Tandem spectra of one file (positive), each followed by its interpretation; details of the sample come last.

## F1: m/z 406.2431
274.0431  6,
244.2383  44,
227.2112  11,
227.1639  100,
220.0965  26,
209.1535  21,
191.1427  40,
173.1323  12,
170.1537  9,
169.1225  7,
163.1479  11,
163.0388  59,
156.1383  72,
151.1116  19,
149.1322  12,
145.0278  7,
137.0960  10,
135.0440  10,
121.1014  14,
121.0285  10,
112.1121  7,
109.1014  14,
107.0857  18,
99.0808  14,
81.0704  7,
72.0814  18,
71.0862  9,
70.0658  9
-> Best ion formula, uncertain: C19H36NO8+. Collision energy 27.5.
Peaks:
- m/z 71.0862 C5H11+
- m/z 81.0704 C6H9+
- m/z 99.0808 C6H11O+
- m/z 107.0857 C8H11+
- m/z 109.1014 C8H13+
- m/z 121.0285 C7H5O2+
- m/z 121.1014 C9H13+
- m/z 135.0440 C8H7O2+
- m/z 137.0960 C9H13O+
- m/z 145.0278 C9H5O2+
- m/z 149.1322 C11H17+
- m/z 151.1116 C10H15O+
- m/z 156.1383 C9H18NO+
- m/z 163.0388 C9H7O3+
- m/z 163.1479 C12H19+
- m/z 169.1225 C10H17O2+
- m/z 170.1537 C10H20NO+
- m/z 173.1323 C13H17+
- m/z 191.1427 C13H19O+
- m/z 209.1535 C13H21O2+
- m/z 220.0965 C12H14NO3+
- m/z 227.1639 C13H23O3+

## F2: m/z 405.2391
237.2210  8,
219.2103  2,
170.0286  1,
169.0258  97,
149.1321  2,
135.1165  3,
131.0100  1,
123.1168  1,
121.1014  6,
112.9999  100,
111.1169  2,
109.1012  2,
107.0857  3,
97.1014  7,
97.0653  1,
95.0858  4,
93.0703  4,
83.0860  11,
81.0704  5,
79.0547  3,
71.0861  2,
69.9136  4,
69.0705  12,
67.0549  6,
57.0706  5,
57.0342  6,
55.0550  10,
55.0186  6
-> Fragments with one fitting formula: 121.1014 C9H13+, 97.1014 C7H13+, 83.0860 C6H11+, 81.0704 C6H9+. Candidate ion formulas, none certain: C20H38O6P+, score 0.36. Collision energy 27.5.

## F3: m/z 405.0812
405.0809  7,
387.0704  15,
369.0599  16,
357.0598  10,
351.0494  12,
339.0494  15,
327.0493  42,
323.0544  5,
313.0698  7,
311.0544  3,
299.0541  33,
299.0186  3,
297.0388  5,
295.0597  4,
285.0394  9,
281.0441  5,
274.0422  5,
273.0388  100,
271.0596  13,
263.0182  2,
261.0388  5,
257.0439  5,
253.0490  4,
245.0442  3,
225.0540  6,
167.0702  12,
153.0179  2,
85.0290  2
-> [M+H-H2O]+ of C19H18O11; probably Mangiferin, O=c1c2cc(O)c(O)cc2oc2cc(O)c(C3OC(CO)C(O)C(O)C3O)c(O)c12 or a near isomer. Class: Benzopyrans. Collision energy 27.5.
Structure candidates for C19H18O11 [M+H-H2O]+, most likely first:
- Mangiferin, O=c1c2cc(O)c(O)cc2oc2cc(O)c(C3OC(CO)C(O)C(O)C3O)c(O)c12: 12%
- Isomangiferin, O=c1c2cc(O)c(O)cc2oc2c(C3OC(CO)C(O)C(O)C3O)c(O)cc(O)c12: 5%
- none of these: 83%
Peaks:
- m/z 167.0702 C9H11O3+
- m/z 225.0540 C14H9O3+
- m/z 253.0490 C15H9O4+
- m/z 257.0439 C14H9O5+
- m/z 261.0388 C13H9O6+
- m/z 271.0596 C15H11O5+
- m/z 273.0388 C14H9O6+
- m/z 281.0441 C16H9O5+
- m/z 285.0394 C15H9O6+
- m/z 295.0597 C17H11O5+
- m/z 297.0388 C16H9O6+
- m/z 323.0544 C18H11O6+
- m/z 327.0493 C17H11O7+
- m/z 339.0494 C18H11O7+
- m/z 351.0494 C19H11O7+
- m/z 369.0599 C19H13O8+
- m/z 387.0704 C19H15O9+
- m/z 405.0809 C19H17O10+ precursor

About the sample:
Source given for the study: Bombax ceiba
Instrument: Q Exactive
Dataset: Reference metabolome of Bombax ceiba, several tissues, redundant spectra removed
